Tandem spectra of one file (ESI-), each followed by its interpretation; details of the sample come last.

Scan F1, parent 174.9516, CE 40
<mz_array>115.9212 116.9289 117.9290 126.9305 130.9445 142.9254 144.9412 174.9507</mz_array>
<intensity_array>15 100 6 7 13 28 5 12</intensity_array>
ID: Likely inorganic or metal-containing ion. Estimated probability 0.80. Retention time: 839 s.

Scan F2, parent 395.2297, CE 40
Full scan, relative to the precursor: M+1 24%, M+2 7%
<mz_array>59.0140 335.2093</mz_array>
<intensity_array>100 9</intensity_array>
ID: Formula candidates: C18H35O9- (55% of fragment height). Under C18H35O9-: fragments: 335.2093 C16H31O7-, 59.0140 C2H3O2-. Retention time: 845 s.

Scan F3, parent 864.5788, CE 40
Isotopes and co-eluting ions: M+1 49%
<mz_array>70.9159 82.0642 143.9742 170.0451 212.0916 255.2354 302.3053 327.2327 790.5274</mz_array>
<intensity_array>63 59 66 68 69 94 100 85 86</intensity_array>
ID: Tentative composition C48H83NO10P-. Retention time: 841 s.

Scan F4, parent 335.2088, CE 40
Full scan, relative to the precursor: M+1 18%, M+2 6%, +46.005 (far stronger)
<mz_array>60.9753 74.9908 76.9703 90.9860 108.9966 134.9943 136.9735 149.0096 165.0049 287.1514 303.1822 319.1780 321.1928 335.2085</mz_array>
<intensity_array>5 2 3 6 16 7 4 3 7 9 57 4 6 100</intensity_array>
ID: Neutral losses: CH4O to 303.1822. Formula candidates: C16H31O7- (58% of fragment height). The first would be C16H32O7 as [M-H]-. Under C16H31O7-: assigned ions: 321.1928 C15H29O7-, 319.1780 C15H27O7-, 303.1822 C15H27O6-, 287.1514 C14H23O6-, 165.0049 C4H5O7-, 149.0096 C4H5O6-, 136.9735 C2HO7-, 134.9943 C3H3O6-. Retention time: 844 s.

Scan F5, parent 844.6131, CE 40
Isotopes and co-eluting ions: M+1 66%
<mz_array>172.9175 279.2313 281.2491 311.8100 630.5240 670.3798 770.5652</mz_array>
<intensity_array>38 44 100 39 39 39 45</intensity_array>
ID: Composition C46H87NO10P-; not identified further. A better scan would help confirm this. Retention time: 842 s.

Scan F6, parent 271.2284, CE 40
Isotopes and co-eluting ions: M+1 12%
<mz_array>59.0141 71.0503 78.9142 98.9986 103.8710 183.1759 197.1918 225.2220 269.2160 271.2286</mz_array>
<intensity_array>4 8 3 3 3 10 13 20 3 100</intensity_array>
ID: Composition C16H31O3-; not identified further. Likely class: Fatty Acyls. Estimated probability 1.00. Retention time: 841 s.
Annotated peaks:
  m/z 271.2286 C16H31O3- (precursor)
  m/z 197.1918 C13H25O- loss of C3H6O2
  m/z 183.1759 C12H23O- loss of C4H8O2
  m/z 71.0503 C4H7O-
  m/z 59.0141 C2H3O2-

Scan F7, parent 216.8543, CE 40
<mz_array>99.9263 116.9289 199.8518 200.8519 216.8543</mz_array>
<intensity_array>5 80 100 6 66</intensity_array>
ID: Likely inorganic or metal-containing ion. Estimated probability 0.80. Retention time: 842 s.

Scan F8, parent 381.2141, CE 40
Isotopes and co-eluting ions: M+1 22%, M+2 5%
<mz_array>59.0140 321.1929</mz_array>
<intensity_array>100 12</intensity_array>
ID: Neutral losses: C2H4O2 to 321.1929. Formula candidates: C17H33O9- (75% of fragment height). Under C17H33O9-: main product ions: 321.1929 C15H29O7-, 59.0140 C2H3O2-. Retention time: 841 s.

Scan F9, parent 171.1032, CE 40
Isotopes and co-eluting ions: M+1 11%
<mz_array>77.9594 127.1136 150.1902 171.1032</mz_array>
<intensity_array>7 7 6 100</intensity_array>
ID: Composition C9H15O3-; not identified further. Retention time: 842 s.

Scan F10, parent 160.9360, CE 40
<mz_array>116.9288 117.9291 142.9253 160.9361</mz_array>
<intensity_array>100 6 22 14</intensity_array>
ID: Likely inorganic or metal-containing ion. Estimated probability 0.80. Retention time: 846 s.

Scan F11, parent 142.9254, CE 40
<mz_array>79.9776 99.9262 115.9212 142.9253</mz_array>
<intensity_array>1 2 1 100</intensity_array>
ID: Tentative composition C3BrN2-. A better scan would help confirm this. Retention time: 841 s.

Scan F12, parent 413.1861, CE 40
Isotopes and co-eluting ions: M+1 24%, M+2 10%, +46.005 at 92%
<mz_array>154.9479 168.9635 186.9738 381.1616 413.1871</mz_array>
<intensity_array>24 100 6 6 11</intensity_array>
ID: Formula candidates: C17H33O9S- (37% of fragment height). Retention time: 839 s.

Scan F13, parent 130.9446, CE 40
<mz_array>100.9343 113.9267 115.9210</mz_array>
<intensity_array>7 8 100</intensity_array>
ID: Likely inorganic or metal-containing ion. Estimated probability 0.80. Retention time: 841 s.

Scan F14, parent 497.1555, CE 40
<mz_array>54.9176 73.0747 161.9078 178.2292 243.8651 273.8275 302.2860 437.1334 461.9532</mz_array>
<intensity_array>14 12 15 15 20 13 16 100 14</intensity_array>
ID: Neutral losses: C2H4O2 to 437.1334. Retention time: 845 s.

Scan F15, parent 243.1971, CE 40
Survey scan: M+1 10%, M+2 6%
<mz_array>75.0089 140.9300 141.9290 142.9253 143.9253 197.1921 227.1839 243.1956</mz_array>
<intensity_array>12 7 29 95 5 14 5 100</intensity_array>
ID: Neutral losses: CH2O2 to 197.1921. Retention time: 840 s.

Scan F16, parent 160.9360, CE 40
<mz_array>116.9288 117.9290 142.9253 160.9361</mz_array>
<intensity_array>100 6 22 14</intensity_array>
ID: Likely inorganic or metal-containing ion. Estimated probability 0.80. Retention time: 835 s.

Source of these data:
Sample origin: Mus musculus
MS platform: Thermo Q Exactive HF hybrid Orbitrap
Genotype: wild type
Material: anterior cingulate cortex
Strain: FVB129 (wild-type control for FMR1)
Run details: chromatography: Reversed phase; Thermo Hypersil GOLD aQ (100 x 2.1mm,1.9um); treatment: WT; sample source: Anterior Cingulate Cortex
Title: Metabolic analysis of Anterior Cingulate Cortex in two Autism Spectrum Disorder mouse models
